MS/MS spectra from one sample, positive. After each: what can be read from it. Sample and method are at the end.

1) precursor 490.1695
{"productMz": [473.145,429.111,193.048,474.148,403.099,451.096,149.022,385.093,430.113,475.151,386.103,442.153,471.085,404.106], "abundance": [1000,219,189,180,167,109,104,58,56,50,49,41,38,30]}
Tentative composition C24H28NO10+. Another ion of the same compound would help confirm this. Retention time: 6.8 min.

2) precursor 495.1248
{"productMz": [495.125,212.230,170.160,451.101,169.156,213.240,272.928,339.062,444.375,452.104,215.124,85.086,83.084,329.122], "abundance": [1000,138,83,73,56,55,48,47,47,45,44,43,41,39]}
Tentative composition C24H24NaO10+. Another ion of the same compound would help confirm this. Retention time: 6.8 min.

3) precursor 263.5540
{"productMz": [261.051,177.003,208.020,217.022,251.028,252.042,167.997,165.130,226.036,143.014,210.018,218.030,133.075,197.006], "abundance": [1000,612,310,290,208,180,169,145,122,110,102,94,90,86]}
Unknown. Retention time: 6.9 min.

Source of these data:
MS platform: maXis
Method: maXis
Run type: blank
Dataset: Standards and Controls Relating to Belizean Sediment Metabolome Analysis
